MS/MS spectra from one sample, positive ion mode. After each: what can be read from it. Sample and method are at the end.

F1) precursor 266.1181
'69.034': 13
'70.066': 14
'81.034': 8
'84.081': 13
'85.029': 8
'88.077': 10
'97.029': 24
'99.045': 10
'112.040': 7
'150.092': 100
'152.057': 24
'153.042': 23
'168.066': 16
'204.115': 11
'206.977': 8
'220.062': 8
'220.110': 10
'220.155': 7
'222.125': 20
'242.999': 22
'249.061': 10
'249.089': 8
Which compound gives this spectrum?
Candidate ion formulas, none certain: C17H16NO2+ (52% of fragment height). If C17H16NO2+: assigned ions: 150.092 C9H12NO+, 112.040 C5H6NO2+, 99.045 C5H7O2+, 97.029 C5H5O2+, 85.029 C4H5O2+, 84.081 C5H10N+, 81.034 C5H5O+, 70.066 C4H8N+, 69.034 C4H5O+. Elutes at 3.2 min.

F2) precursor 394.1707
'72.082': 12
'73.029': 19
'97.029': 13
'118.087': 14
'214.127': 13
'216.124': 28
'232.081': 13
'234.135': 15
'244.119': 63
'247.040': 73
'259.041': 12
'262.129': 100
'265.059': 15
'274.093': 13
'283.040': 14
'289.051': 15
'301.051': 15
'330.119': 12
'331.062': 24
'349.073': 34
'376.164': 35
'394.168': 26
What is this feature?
Tentative composition C16H28NO10+. Elutes at 3.2 min.
Peak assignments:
- 72.082 C4H10N+
- 73.029 C3H5O2+
- 97.029 C5H5O2+
- 118.087 C5H12NO2+
- 216.124 C10H18NO4+
- 234.135 C10H20NO5+
- 244.119 C11H18NO5+
- 262.129 C11H20NO6+
- 274.093 C11H16NO7+
- 330.119 C14H20NO8+ (C2H8O2 lost)

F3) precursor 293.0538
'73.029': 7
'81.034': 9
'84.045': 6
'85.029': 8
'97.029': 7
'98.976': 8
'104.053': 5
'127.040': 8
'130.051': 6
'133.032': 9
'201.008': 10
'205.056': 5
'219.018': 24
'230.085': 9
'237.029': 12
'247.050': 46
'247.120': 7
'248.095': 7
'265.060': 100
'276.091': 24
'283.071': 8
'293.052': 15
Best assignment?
Likely metal adduct ion. Elutes at 3.2 min.

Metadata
Source given for the study: cereal vinegar sediment (food)
MS platform: Q Exactive HF-X
Study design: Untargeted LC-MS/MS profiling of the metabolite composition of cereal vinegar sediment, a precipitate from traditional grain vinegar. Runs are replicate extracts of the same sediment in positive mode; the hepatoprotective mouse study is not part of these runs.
Material: cereal vinegar sediment
Extract: 80% methanol
Method: positive mode, HSS T3, Q Exactive HF-X
Project: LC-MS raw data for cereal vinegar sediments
